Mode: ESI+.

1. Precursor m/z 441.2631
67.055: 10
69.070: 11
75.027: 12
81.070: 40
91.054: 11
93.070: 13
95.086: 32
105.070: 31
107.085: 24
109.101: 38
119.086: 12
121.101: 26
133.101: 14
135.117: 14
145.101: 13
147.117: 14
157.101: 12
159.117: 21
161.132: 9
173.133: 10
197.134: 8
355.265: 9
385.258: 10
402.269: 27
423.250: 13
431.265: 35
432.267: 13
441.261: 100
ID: Low-mass fragments fit 173.133 C13H17+, 161.132 C12H17+, 159.117 C12H15+, 157.101 C12H13+, 147.117 C11H15+, 145.101 C11H13+, 135.117 C10H15+, 133.101 C10H13+, 121.101 C9H13+, 119.086 C9H11+, 109.101 C8H13+, 107.085 C8H11+, 105.070 C8H9+, 95.086 C7H11+, 93.070 C7H9+, 91.054 C7H7+, 81.070 C6H9+, 69.070 C5H9+, 67.055 C5H7+. Possible markers: 91.054 (benzyl or tropylium). Eluted at 281 s.

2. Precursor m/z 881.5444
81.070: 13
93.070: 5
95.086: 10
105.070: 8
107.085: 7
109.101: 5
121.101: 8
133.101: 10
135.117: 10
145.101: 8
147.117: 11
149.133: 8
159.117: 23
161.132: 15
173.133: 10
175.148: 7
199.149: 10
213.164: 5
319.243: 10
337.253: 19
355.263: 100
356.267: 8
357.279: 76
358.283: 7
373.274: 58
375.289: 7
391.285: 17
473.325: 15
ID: Low-mass fragments fit 173.133 C13H17+, 161.132 C12H17+, 159.117 C12H15+, 149.133 C11H17+, 147.117 C11H15+, 145.101 C11H13+, 135.117 C10H15+, 133.101 C10H13+, 121.101 C9H13+, 109.101 C8H13+, 107.085 C8H11+, 105.070 C8H9+, 95.086 C7H11+, 93.070 C7H9+, 81.070 C6H9+. Eluted at 283 s.

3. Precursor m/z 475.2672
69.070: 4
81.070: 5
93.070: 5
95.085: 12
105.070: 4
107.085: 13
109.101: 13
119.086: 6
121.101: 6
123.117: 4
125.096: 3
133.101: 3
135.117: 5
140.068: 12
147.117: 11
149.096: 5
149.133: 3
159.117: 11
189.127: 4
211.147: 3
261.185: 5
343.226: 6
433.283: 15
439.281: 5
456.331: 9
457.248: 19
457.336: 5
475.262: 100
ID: Losses from the precursor: C5H8O4 to 343.226. Low-mass fragments fit 159.117 C12H15+, 149.133 C11H17+, 147.117 C11H15+, 135.117 C10H15+, 133.101 C10H13+, 125.096 C8H13O+, 123.117 C9H15+, 121.101 C9H13+, 119.086 C9H11+, 109.101 C8H13+, 107.085 C8H11+, 105.070 C8H9+, 95.085 C7H11+, 93.070 C7H9+, 81.070 C6H9+, 69.070 C5H9+. Eluted at 285 s.

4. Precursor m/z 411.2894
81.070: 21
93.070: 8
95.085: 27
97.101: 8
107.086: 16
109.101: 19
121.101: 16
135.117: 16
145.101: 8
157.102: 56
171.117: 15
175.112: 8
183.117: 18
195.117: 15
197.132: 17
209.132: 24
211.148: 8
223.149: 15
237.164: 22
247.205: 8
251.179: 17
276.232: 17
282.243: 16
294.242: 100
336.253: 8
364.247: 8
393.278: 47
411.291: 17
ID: Composition C27H39O3+; not identified further. Class: Steroids and steroid derivatives. Eluted at 288 s.
Assigned peaks: 81.070 C6H9+; 93.070 C7H9+; 95.085 C7H11+; 97.101 C7H13+; 107.086 C8H11+; 109.101 C8H13+; 121.101 C9H13+; 135.117 C10H15+; 145.101 C11H13+; 157.102 C12H13+; 171.117 C13H15+; 175.112 C12H15O+; 183.117 C14H15+; 195.117 C15H15+; 197.132 C15H17+; 209.132 C16H17+; 211.148 C16H19+; 223.149 C17H19+; 237.164 C18H21+; 247.205 C17H27O+; 251.179 C19H23+; 393.278 C27H37O2+; 411.291 C27H39O3+ (precursor)

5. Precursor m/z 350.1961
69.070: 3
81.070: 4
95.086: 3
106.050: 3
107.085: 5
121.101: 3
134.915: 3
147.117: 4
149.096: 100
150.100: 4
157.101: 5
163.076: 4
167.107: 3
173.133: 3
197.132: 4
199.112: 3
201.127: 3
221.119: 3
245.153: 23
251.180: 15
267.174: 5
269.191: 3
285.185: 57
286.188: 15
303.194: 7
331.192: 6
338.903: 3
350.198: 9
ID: Low-mass fragments fit 149.096 C10H13O+. Formula candidates: C19H28NO5+ 0.44. Eluted at 289 s.

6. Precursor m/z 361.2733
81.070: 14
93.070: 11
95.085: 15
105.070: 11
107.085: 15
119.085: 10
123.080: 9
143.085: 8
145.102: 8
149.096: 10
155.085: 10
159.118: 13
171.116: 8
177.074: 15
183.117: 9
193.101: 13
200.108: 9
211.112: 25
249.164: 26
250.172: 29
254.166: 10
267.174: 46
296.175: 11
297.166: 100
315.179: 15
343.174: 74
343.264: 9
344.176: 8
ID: Tentative composition C23H37O3+. Much of the strong signal is not assigned to this ion. Eluted at 289 s.

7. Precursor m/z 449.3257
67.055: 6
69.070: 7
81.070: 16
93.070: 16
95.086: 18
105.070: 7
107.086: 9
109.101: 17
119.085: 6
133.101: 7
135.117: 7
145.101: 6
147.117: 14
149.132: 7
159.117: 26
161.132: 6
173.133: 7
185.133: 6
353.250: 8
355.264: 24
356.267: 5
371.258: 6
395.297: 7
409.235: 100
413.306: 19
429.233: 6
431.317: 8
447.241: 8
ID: Composition C27H45O5+; not identified further. Class: Steroids and steroid derivatives. Eluted at 290 s.
Assigned peaks: 67.055 C5H7+; 69.070 C5H9+; 81.070 C6H9+; 93.070 C7H9+; 95.086 C7H11+; 105.070 C8H9+; 107.086 C8H11+; 109.101 C8H13+; 119.085 C9H11+; 133.101 C10H13+; 135.117 C10H15+; 145.101 C11H13+; 147.117 C11H15+; 149.132 C11H17+; 159.117 C12H15+; 161.132 C12H17+; 173.133 C13H17+; 185.133 C14H17+; 355.264 C24H35O2+; 371.258 C24H35O3+; 413.306 C27H41O3+; 431.317 C27H43O4+

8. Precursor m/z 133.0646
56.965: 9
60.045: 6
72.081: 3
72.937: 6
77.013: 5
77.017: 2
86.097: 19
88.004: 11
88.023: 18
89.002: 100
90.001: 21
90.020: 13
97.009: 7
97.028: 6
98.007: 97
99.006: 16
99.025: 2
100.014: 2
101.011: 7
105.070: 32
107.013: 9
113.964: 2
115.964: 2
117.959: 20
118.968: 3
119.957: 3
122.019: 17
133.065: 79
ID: Losses from the precursor: CO to 105.070. Low-mass fragments fit 105.070 C8H9+, 86.097 C5H12N+. Possible markers: 86.097 (leucine or isoleucine immonium). Eluted at 291 s.

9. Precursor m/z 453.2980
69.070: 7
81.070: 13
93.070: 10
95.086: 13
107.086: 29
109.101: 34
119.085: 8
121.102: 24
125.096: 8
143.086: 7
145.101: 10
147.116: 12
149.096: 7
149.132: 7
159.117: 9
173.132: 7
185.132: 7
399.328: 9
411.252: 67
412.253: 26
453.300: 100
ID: C27H42NaO4+; most likely C27H42O4 as [M+Na]+. No structure assigned. Eluted at 293 s.
Candidates for C27H42O4 [M+Na]+, with the chance of each: CC(C)OC(=O)CCC(C)C1CCC2C3C(=O)CC4CC(=O)CCC4(C)C3CCC12C 7%; dihydroxy-24-oxocalciol, C=C1C(=CC=C2CCCC3(C)C2CCC3C(C)CCC(=O)C(C)(C)O)CC(O)CC1O 6%; 23S,25-dihydroxy-24-oxocholecalciferol, C=C1CCC(O)CC1=CC=C1CCCC2(C)C1CCC2C(C)CC(O)C(=O)C(C)(C)O 4%; other 83%
Assigned peaks: 69.070 C5H9+; 81.070 C6H9+; 93.070 C7H9+; 95.086 C7H11+; 107.086 C8H11+; 109.101 C8H13+; 119.085 C9H11+; 121.102 C9H13+; 125.096 C8H13O+; 143.086 C11H11+; 145.101 C11H13+; 147.116 C11H15+; 149.096 C10H13O+; 149.132 C11H17+; 159.117 C12H15+; 173.132 C13H17+; 185.132 C14H17+; 411.252 C24H36NaO4+; 453.300 C27H42NaO4+ (precursor)

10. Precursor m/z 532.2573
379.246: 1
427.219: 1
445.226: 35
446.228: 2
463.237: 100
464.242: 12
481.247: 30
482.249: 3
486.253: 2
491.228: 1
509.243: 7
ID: Formula candidates: C25H42NO9S+ 0.38. Eluted at 294 s.

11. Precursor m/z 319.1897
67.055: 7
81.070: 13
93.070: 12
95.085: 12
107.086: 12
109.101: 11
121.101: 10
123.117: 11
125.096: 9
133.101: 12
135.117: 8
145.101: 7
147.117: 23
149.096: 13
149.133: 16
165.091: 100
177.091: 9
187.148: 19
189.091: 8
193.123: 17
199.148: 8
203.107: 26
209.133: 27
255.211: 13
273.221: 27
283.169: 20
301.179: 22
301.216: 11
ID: Composition C19H27O4+; not identified further. A better scan would help confirm this. Eluted at 295 s.
Assigned peaks: 67.055 C5H7+; 81.070 C6H9+; 93.070 C7H9+; 95.085 C7H11+; 107.086 C8H11+; 109.101 C8H13+; 121.101 C9H13+; 123.117 C9H15+; 125.096 C8H13O+; 133.101 C10H13+; 135.117 C10H15+; 145.101 C11H13+; 147.117 C11H15+; 149.096 C10H13O+; 149.133 C11H17+; 165.091 C10H13O2+; 177.091 C11H13O2+; 187.148 C14H19+; 189.091 C12H13O2+; 193.123 C12H17O2+; 199.148 C15H19+; 203.107 C13H15O2+; 209.133 C16H17+; 283.169 C19H23O2+; 301.179 C19H25O3+

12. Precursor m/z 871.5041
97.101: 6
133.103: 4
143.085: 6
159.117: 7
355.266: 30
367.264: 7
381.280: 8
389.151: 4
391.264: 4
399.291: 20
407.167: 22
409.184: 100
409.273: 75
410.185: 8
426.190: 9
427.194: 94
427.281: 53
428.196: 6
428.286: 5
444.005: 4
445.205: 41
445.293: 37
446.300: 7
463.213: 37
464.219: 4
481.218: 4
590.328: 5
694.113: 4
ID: Low-mass fragments fit 159.117 C12H15+, 97.101 C7H13+. Eluted at 297 s.

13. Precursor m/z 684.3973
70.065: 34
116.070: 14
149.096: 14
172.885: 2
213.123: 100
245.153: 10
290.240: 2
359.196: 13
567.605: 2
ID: Low-mass fragments fit 149.096 C10H13O+, 116.070 C5H10NO2+, 70.065 C4H8N+. Possible markers: 70.065 (proline immonium). Eluted at 303 s.

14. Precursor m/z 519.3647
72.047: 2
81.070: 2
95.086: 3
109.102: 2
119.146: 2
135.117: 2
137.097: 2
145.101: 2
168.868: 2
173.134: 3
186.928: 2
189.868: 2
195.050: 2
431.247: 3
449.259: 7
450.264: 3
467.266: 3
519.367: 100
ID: Tentative composition C29H52NaO6+. A better scan would help confirm this. Eluted at 305 s.

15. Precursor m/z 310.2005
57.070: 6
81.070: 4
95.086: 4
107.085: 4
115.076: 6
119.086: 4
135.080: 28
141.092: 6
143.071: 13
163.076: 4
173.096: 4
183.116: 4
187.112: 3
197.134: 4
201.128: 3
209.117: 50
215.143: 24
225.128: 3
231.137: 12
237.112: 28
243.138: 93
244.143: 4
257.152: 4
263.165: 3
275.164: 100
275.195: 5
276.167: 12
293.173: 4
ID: Tentative composition C17H28NO4+. Eluted at 305 s.
Assigned peaks: 57.070 C4H9+; 81.070 C6H9+; 115.076 C6H11O2+; 119.086 C9H11+; 135.080 C9H11O+; 141.092 C8H13O2+; 143.071 C7H11O3+; 183.116 C14H15+; 197.134 C15H17+; 209.117 C12H17O3+; 215.143 C15H19O+; 231.137 C15H19O2+; 237.112 C13H17O4+; 243.138 C16H19O2+; 275.164 C17H23O3+

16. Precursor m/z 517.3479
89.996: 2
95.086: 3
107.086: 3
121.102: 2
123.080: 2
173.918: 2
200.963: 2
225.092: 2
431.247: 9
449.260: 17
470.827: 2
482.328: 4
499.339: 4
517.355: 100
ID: Losses from the precursor: H2O to 499.339. Low-mass fragments fit 121.102 C9H13+, 107.086 C8H11+, 95.086 C7H11+. Eluted at 308 s.

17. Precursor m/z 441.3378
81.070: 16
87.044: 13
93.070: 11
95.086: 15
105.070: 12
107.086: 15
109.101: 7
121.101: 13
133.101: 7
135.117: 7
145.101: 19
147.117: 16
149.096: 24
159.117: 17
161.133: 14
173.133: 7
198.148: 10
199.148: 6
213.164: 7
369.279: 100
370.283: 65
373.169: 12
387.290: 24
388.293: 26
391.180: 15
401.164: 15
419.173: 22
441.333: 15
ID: Tentative composition C29H45O3+. This spectrum alone may not be enough to confirm it. Eluted at 314 s.
Assigned peaks: 81.070 C6H9+; 87.044 C4H7O2+; 93.070 C7H9+; 95.086 C7H11+; 105.070 C8H9+; 107.086 C8H11+; 109.101 C8H13+; 121.101 C9H13+; 133.101 C10H13+; 135.117 C10H15+; 145.101 C11H13+; 147.117 C11H15+; 149.096 C10H13O+; 159.117 C12H15+; 161.133 C12H17+; 173.133 C13H17+; 199.148 C15H19+; 213.164 C16H21+; 369.279 C25H37O2+; 387.290 C25H39O3+; 441.333 C29H45O3+ (precursor)

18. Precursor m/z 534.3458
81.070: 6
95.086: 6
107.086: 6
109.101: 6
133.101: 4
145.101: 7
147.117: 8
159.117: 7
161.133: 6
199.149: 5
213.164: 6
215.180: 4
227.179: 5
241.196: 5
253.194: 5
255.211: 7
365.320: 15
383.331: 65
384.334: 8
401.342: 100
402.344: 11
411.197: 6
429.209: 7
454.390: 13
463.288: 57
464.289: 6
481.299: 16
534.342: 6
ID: C27H52NO7S+; most likely C27H48O7S as [M+NH4]+. No structure assigned. Eluted at 317 s.

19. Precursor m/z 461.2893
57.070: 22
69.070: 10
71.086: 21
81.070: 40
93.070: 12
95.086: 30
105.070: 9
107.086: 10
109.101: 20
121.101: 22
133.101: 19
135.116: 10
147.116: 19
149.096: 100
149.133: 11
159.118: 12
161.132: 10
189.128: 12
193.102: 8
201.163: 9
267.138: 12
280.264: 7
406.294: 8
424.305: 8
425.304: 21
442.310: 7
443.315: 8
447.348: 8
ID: Tentative composition C27H41O6+. Eluted at 318 s.
Assigned peaks: 57.070 C4H9+; 69.070 C5H9+; 71.086 C5H11+; 81.070 C6H9+; 93.070 C7H9+; 95.086 C7H11+; 105.070 C8H9+; 107.086 C8H11+; 109.101 C8H13+; 121.101 C9H13+; 133.101 C10H13+; 135.116 C10H15+; 147.116 C11H15+; 149.096 C10H13O+; 149.133 C11H17+; 159.118 C12H15+; 161.132 C12H17+; 189.128 C13H17O+; 193.102 C15H13+

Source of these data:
Source: Rattus norvegicus
Acquired on: maXis
Preparation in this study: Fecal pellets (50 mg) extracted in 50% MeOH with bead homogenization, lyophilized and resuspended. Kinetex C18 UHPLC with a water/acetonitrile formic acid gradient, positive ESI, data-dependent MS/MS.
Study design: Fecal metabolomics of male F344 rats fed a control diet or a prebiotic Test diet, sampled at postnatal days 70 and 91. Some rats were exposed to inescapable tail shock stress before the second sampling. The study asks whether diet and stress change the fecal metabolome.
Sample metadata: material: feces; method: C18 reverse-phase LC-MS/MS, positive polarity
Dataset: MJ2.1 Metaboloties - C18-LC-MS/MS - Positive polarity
Tags: MJ2.1 metabolites
MassIVE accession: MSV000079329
